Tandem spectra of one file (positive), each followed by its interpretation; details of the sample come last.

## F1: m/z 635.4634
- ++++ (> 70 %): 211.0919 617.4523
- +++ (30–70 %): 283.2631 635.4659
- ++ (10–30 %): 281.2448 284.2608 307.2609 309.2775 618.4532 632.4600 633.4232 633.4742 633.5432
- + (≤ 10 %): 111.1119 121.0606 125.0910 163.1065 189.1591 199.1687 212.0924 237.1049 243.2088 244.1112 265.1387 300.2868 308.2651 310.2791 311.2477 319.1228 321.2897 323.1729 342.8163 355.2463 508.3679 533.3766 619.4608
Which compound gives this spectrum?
Neutral losses: H2O to 617.4523. By mass alone: 163.1065 C6H15N2O3+. No confident formula. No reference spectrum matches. Elutes at 635 s.

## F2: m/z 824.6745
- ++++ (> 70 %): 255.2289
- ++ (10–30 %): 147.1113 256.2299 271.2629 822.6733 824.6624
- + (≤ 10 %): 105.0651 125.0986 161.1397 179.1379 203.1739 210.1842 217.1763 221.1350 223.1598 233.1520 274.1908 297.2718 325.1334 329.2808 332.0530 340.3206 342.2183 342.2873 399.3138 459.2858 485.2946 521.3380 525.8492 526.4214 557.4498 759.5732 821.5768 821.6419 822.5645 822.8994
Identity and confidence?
Ion formula probably C52H90NO6+. Much of the strong signal is not assigned to this ion. Elutes at 722 s.

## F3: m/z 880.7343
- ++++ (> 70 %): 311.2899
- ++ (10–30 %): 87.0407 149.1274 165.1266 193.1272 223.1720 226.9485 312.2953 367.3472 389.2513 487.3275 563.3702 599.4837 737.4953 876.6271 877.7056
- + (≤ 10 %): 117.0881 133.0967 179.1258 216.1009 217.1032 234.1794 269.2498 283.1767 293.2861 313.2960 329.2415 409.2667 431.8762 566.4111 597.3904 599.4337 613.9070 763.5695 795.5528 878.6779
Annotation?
By mass alone: 149.1274 C6H17N2O2+, 133.0967 C5H13N2O2+. No confident formula. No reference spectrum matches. Elutes at 761 s.

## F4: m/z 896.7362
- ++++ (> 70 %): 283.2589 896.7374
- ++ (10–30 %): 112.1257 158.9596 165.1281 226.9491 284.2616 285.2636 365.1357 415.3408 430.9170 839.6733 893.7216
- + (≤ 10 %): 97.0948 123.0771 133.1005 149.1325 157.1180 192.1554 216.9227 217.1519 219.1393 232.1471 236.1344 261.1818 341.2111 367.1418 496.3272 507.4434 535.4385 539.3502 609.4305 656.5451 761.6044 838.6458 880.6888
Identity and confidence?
By mass alone: 149.1325 C11H17+, 133.1005 C10H13+. No confident formula. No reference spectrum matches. Elutes at 765 s.

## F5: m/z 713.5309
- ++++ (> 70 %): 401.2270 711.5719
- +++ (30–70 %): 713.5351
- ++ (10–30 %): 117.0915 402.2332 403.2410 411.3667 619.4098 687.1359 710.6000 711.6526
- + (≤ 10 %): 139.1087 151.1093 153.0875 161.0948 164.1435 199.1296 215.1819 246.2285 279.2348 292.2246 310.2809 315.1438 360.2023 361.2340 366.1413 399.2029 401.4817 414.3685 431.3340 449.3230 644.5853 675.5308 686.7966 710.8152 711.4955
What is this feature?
By mass alone: 164.1435 C11H18N+, 117.0915 C6H13O2+. No confident formula. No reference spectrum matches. Elutes at 775 s.

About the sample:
Sample origin: Homo sapiens
MS platform: maXis
Study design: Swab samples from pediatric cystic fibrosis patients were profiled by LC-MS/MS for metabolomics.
Method: maXis LC-MS/MS
Clinical group: pediatric cystic fibrosis
Title: Pediatric CF samples
Keywords: Cystic fibrosis, pediatric
Repository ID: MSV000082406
